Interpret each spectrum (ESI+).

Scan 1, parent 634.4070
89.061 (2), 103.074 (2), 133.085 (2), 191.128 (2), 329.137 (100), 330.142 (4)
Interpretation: Tentative composition C36H57O9+. What was isolated is the M+1 isotope of that ion. Confidence 0.63. tR 373 s.

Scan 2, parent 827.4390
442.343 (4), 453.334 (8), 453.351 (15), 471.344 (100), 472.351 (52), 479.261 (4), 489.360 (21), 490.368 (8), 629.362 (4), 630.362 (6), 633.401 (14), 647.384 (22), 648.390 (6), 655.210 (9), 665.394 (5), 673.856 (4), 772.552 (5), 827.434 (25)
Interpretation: Tentative composition C42H67O16+. Confidence 0.55. tR 276 s.
Fragment ions: 453.334 = C30H45O3+ | 453.351 = C34H45+ | 471.344 = C30H47O4+ | 489.360 = C30H49O5+ | 827.434 = C42H67O16+ (precursor)

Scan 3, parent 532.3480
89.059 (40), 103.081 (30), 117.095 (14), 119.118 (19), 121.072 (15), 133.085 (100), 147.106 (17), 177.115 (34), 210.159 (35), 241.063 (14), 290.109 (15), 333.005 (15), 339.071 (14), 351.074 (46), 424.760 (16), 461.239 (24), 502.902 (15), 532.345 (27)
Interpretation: Tentative composition C27H50NO9+. tR 338 s.

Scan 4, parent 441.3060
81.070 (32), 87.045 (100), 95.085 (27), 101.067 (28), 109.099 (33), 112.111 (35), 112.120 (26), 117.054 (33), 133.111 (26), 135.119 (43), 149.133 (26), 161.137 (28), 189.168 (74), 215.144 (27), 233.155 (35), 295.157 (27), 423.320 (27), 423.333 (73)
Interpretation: Tentative composition C22H41N4O5+. This spectrum alone may not be enough to confirm it. tR 373 s.

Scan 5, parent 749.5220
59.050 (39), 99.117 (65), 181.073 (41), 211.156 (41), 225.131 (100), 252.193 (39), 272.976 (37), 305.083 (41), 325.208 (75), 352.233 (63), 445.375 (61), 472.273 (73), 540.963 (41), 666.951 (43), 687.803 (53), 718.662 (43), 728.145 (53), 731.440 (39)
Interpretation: Tentative composition C41H74NaO10+. This ion alone may not settle the call. tR 782 s.

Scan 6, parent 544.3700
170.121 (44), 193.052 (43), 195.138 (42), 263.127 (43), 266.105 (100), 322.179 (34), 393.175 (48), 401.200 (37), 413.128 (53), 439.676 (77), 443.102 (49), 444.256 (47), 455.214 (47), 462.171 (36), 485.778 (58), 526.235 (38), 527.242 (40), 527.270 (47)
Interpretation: Tentative composition C25H54NO11+. This spectrum alone may not be enough to confirm it. tR 445 s.

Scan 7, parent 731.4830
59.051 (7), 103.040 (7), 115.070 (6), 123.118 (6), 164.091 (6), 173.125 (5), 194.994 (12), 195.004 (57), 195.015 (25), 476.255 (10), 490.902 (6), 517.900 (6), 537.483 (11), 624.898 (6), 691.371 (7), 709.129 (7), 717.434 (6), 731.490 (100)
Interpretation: Tentative composition C37H73NaO10P+. tR 754 s.
Fragment ions: 103.040 = C4H7O3+ | 123.118 = C9H15+ | 731.490 = C37H73NaO10P+ (precursor)

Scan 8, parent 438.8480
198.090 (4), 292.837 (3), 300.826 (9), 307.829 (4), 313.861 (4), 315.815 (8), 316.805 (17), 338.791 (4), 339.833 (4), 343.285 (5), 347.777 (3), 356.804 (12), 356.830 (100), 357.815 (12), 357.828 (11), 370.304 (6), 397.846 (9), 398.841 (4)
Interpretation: Likely inorganic or metal-containing ion. Confidence 0.65. tR 996 s.

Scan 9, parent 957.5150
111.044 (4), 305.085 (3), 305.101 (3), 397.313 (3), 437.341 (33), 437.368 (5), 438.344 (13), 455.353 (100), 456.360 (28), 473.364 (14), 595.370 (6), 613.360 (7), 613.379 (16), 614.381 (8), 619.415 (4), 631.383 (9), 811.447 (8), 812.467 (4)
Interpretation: Likely formula C48H76O19 ([M+H]+, ion C48H77O19+). Confidence 0.82. tR 310 s.
Fragment ions: 437.341 = C30H45O2+ | 455.353 = C30H47O3+ | 473.364 = C30H49O4+ | 595.370 = C29H55O12+ | 613.360 = C32H53O11+ | 631.383 = C36H55O9+ | 811.447 = C42H67O15+

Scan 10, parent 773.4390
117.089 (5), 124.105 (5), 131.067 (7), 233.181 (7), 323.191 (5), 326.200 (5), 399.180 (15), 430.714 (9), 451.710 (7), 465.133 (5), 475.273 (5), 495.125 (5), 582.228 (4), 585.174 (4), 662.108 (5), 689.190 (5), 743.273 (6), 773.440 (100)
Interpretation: Tentative composition C38H70KO13+. This ion alone may not settle the call. tR 587 s.

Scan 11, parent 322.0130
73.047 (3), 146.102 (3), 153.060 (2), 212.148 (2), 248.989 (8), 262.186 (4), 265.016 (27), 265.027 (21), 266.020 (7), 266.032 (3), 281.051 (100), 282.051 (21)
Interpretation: Likely siloxane background ion. Confidence 0.95. tR 585 s.

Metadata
Source given for the study: cover crops
Study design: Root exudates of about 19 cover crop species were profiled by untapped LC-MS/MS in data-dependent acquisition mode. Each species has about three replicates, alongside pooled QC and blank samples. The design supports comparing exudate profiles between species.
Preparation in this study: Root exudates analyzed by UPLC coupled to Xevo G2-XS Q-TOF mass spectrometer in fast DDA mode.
Sample metadata: material: root exudate
Data set: CoverCrop RootExudates LCMS/MS DDA
Tags: cover crops
Accession: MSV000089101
